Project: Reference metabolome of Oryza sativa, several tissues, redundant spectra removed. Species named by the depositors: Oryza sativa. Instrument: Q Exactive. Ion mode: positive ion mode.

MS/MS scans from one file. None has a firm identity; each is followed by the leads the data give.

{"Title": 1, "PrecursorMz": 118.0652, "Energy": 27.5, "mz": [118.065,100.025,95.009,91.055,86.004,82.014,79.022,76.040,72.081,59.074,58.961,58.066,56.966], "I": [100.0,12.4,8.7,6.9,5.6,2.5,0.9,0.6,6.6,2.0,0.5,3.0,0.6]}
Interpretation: Composition C8H8N+; not identified further.

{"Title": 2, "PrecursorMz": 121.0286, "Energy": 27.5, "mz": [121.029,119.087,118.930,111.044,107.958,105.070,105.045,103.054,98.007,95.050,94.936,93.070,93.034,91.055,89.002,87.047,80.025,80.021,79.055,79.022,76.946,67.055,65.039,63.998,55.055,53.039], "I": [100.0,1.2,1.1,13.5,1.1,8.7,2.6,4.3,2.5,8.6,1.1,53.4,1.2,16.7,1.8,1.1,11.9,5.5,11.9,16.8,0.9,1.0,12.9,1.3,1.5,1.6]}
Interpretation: Composition C7H5O2+; not identified further.

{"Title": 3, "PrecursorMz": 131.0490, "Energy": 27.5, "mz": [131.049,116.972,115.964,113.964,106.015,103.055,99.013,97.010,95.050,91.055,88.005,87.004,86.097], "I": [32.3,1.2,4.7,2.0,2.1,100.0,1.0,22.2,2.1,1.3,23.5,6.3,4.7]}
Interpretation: [M+H-H2O]+ of C9H8O2; best candidate, uncertain: Cinnamic acid, O=C(O)C=Cc1ccccc1. Confidence 0.68.
Peak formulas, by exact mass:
- 103.055: C8H7+ (CO lost)
- 131.049: C9H7O+ precursor
Possible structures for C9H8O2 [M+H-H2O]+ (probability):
- Cinnamic acid, O=C(O)C=Cc1ccccc1 68%
- none of these 32%

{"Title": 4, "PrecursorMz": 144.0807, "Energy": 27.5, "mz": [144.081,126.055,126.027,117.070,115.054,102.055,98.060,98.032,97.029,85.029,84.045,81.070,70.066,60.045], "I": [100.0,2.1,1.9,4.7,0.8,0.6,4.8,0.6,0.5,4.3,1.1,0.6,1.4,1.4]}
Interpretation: Ion formula probably C10H10N+.

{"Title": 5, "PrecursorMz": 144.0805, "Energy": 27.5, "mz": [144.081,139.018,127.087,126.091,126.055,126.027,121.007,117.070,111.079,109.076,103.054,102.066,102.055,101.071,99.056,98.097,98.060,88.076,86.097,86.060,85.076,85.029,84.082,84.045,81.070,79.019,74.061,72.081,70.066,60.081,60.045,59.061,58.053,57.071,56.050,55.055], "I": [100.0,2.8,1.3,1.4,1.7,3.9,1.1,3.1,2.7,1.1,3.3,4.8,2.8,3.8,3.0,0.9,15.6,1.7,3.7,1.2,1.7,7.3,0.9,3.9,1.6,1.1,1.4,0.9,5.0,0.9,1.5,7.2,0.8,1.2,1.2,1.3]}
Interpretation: Ion formula probably C10H10N+.

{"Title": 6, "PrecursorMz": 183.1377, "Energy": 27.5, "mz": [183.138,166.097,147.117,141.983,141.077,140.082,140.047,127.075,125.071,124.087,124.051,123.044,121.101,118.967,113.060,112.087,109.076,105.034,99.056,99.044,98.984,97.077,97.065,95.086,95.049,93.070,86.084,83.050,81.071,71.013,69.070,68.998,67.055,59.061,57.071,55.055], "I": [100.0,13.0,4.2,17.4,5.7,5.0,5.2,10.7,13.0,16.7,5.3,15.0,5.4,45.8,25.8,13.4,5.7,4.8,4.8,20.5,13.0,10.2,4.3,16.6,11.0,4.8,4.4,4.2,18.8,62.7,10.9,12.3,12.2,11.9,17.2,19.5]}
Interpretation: Ion C11H19O2+, likely [M+H]+ of C11H18O2; structure open. Confidence 0.83.
Peak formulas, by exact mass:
- 55.055: C4H7+
- 57.071: C4H9+
- 67.055: C5H7+
- 68.998: C3HO2+
- 69.070: C5H9+
- 71.013: C3H3O2+
- 81.071: C6H9+
- 83.050: C5H7O+
- 93.070: C7H9+ (C4H10O2 lost)
- 95.049: C6H7O+ (C5H12O lost)
- 95.086: C7H11+ (C4H8O2 lost)
- 97.065: C6H9O+ (C5H10O lost)
- 99.044: C5H7O2+ (C6H12 lost)
- 113.060: C6H9O2+ (C5H10 lost)
- 121.101: C9H13+ (C2H6O2 lost)
- 127.075: C7H11O2+ (C4H8 lost)
- 147.117: C11H15+ (2 H2O lost)
- 183.138: C11H19O2+ precursor
Possible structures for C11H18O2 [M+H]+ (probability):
- 2-hexyl-2,3-dihydropyran-4-one, CCCCCCC1CC(=O)C=CO1 6%
- 4-hexyl-3-hydroxycyclopent-2-en-1-one, CCCCCCC1CC(=O)C=C1O 4%
- none of these 90%

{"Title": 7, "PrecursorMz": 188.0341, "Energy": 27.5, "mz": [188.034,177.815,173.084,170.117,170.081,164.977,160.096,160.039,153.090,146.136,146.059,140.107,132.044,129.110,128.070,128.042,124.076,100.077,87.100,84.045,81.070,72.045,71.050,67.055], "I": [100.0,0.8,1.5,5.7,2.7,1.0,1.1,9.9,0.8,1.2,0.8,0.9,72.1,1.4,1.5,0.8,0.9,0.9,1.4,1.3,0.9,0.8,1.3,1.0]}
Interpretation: Likely calcium adduct ion: CaC4H10N3O3+. Confidence 0.70.

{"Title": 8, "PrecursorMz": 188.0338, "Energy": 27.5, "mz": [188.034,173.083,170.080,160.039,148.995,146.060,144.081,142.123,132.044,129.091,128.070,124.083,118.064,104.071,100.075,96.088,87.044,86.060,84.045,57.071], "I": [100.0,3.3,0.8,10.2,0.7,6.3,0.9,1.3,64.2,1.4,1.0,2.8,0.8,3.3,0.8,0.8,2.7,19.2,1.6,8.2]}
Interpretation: Ion C10H6NO3+, likely [M+H]+ of C10H5NO3; structure open. Confidence 0.83.
Peak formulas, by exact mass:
- 132.044: C8H6NO+ (C2O2 lost)
- 160.039: C9H6NO2+ (CO lost)
- 188.034: C10H6NO3+ precursor
Possible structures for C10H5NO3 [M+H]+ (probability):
- 3-Cyano-7-hydroxycoumarin, N#Cc1cc2ccc(O)cc2oc1=O 8%
- Pyranone A, O=c1cccc(C#Cc2ccno2)o1 7%
- none of these 85%

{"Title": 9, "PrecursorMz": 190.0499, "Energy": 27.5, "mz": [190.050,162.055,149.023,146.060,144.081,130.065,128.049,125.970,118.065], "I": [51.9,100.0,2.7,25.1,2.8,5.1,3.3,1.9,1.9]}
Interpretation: [M+H]+ of C10H7NO3, probably Kynurenic acid, O=C(O)c1cc(=O)c2ccccc2[nH]1. Class: Quinolines and derivatives. Confidence 0.75.
Peak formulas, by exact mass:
- 146.060: C9H8NO+ (CO2 lost)
- 162.055: C9H8NO2+ (CO lost)
- 190.050: C10H8NO3+ precursor
Possible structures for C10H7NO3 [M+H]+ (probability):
- Kynurenic acid, O=C(O)c1cc(=O)c2ccccc2[nH]1 75%
- 3-Hydroxyquinoline-2-carboxylic acid, O=C(O)c1nc2ccccc2cc1O 4%
- none of these 21%

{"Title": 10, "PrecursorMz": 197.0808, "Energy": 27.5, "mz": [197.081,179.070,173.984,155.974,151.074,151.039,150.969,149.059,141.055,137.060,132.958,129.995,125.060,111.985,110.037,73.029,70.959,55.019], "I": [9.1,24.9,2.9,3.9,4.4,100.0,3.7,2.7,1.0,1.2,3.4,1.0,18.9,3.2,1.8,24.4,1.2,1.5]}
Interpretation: [M+H]+ of C10H12O4; best candidate, uncertain: beta-Hydroxypropiovanillone, COc1cc(C(=O)CCO)ccc1O. Confidence 0.62.
Peak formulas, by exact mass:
- 73.029: C3H5O2+
- 125.060: C7H9O2+ (C3H4O2 lost)
- 151.039: C8H7O3+ (C2H6O lost)
- 179.070: C10H11O3+ (H2O lost)
- 197.081: C10H13O4+ precursor
Possible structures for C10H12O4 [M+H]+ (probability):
- beta-Hydroxypropiovanillone, COc1cc(C(=O)CCO)ccc1O 62%
- none of these 38%

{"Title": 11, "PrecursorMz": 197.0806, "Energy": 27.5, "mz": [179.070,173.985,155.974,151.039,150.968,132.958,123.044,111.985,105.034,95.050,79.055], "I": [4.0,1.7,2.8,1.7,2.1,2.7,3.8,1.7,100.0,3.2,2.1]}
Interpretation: [M+H]+ of C10H12O4, probably 2,3-dihydroxypropyl benzoate, O=C(OCC(O)CO)c1ccccc1. Confidence 0.71.
Peak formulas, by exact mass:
- 105.034: C7H5O+ benzoyl
- 179.070: C10H11O3+ (H2O lost)
Possible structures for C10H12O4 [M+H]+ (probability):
- 2,3-dihydroxypropyl benzoate, O=C(OCC(O)CO)c1ccccc1 71%
- none of these 29%

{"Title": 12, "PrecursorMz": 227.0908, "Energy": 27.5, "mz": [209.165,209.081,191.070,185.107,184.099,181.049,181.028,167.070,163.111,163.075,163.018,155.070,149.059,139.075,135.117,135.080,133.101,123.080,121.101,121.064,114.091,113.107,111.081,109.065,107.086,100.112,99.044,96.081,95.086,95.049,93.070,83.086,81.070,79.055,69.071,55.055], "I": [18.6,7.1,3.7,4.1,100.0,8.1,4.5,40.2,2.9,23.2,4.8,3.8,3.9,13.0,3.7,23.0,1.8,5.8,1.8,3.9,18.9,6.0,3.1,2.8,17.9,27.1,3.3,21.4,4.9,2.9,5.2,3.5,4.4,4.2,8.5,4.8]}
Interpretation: Ion formula probably C11H15O5+.

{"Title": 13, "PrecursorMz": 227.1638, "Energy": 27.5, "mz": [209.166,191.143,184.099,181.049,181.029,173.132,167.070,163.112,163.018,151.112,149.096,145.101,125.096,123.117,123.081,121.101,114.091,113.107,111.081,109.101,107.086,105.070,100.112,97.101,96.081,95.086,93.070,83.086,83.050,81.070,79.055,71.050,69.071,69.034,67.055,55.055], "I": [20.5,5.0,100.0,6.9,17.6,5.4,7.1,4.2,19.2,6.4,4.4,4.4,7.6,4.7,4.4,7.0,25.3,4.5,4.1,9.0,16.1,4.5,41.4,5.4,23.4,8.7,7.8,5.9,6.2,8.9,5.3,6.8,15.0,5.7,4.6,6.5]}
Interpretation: Ion C13H23O3+, likely [M+H]+ of C13H22O3; structure open. Much of the strong signal is not assigned to this ion.

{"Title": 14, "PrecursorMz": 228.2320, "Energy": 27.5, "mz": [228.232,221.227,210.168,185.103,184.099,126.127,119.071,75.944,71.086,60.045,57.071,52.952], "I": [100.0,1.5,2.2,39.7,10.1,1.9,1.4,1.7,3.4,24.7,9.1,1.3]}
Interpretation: Ion formula probably C14H30NO+. This spectrum alone may not be enough to confirm it.

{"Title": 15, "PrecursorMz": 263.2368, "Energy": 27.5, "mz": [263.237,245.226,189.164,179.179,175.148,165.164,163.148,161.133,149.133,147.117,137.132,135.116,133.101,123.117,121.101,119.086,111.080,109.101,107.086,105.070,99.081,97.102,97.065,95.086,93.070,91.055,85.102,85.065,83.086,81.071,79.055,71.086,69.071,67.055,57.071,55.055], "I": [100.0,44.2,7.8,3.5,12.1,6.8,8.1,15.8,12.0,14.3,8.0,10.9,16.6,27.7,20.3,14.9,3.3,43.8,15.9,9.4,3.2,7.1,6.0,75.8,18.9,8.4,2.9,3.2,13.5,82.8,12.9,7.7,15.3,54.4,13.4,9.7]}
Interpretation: Composition C18H31O+; not identified further. Class: Fatty Acyls. Confidence 1.00.
Peak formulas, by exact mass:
- 55.055: C4H7+
- 57.071: C4H9+
- 67.055: C5H7+
- 69.071: C5H9+
- 71.086: C5H11+
- 79.055: C6H7+
- 81.071: C6H9+
- 83.086: C6H11+
- 91.055: C7H7+
- 93.070: C7H9+
- 95.086: C7H11+
- 97.065: C6H9O+
- 97.102: C7H13+
- 105.070: C8H9+
- 107.086: C8H11+
- 109.101: C8H13+
- 119.086: C9H11+
- 121.101: C9H13+
- 123.117: C9H15+
- 133.101: C10H13+
- 135.116: C10H15+
- 137.132: C10H17+
- 147.117: C11H15+
- 149.133: C11H17+
- 161.133: C12H17+
- 163.148: C12H19+
- 165.164: C12H21+ (C6H10O lost)
- 175.148: C13H19+ (C5H12O lost)
- 179.179: C13H23+ (C5H8O lost)
- 189.164: C14H21+ (C4H10O lost)
- 245.226: C18H29+ (H2O lost)
- 263.237: C18H31O+ precursor

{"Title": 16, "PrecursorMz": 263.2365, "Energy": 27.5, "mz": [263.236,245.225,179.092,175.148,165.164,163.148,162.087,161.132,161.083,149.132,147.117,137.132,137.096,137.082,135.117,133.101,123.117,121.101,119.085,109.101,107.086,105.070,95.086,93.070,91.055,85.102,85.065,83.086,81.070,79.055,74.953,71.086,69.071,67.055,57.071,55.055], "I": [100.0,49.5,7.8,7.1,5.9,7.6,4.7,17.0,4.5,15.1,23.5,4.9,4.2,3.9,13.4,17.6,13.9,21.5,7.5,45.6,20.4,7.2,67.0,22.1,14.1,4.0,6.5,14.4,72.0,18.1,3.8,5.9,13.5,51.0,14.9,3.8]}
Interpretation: Composition C18H31O+; not identified further. Confidence 1.00.
Peak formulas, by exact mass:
- 55.055: C4H7+
- 57.071: C4H9+
- 67.055: C5H7+
- 69.071: C5H9+
- 71.086: C5H11+
- 79.055: C6H7+
- 81.070: C6H9+
- 83.086: C6H11+
- 85.065: C5H9O+
- 85.102: C6H13+
- 91.055: C7H7+
- 93.070: C7H9+
- 95.086: C7H11+
- 105.070: C8H9+
- 107.086: C8H11+
- 109.101: C8H13+
- 119.085: C9H11+
- 121.101: C9H13+
- 123.117: C9H15+
- 133.101: C10H13+
- 135.117: C10H15+
- 137.096: C9H13O+
- 137.132: C10H17+
- 147.117: C11H15+
- 149.132: C11H17+
- 161.132: C12H17+
- 163.148: C12H19+
- 165.164: C12H21+ (C6H10O lost)
- 175.148: C13H19+ (C5H12O lost)
- 263.236: C18H31O+ precursor
